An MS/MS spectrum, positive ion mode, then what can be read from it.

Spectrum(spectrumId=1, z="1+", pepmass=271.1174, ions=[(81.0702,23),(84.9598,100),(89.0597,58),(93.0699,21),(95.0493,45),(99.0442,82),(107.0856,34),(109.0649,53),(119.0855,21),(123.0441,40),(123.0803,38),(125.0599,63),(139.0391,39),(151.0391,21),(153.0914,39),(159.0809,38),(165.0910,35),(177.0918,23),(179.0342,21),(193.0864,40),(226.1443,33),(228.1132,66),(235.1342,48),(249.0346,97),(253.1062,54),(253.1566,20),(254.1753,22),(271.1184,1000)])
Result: Best ion formula, uncertain: C13H19O6+. This scan alone may not settle the call. (p = 0.68). Eluted at 1.6 min.
Fragment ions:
- 81.0702 C6H9+ loss of C7H10O6
- 89.0597 C4H9O2+ loss of C9H10O4
- 93.0699 C7H9+ loss of C6H10O6
- 95.0493 C6H7O+ loss of C7H12O5
- 99.0442 C5H7O2+ loss of C8H12O4
- 107.0856 C8H11+ loss of C5H8O6
- 109.0649 C7H9O+ loss of C6H10O5
- 119.0855 C9H11+ loss of C4H8O6
- 123.0441 C7H7O2+ loss of C6H12O4
- 123.0803 C8H11O+ loss of C5H8O5
- 125.0599 C7H9O2+ loss of C6H10O4
- 139.0391 C7H7O3+ loss of C6H12O3
- 151.0391 C8H7O3+ loss of C5H12O3
- 153.0914 C9H13O2+ loss of C4H6O4
- 159.0809 C11H11O+ loss of C2H8O5
- 165.0910 C10H13O2+ loss of C3H6O4
- 177.0918 C11H13O2+ loss of C2H6O4
- 193.0864 C11H13O3+ loss of C2H6O3
- 253.1062 C13H17O5+ loss of H2O
- 271.1184 C13H19O6+ precursor

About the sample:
Source: Homo sapiens
Instrument: Q Exactive
Study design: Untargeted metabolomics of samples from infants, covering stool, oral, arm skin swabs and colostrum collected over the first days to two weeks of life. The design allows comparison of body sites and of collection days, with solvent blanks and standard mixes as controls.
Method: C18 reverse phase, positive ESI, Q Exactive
Time: day 4
Extract: ethanol-water (9:1)
Material: feces
Keywords: SEED, untargeted metabolomics, fecal
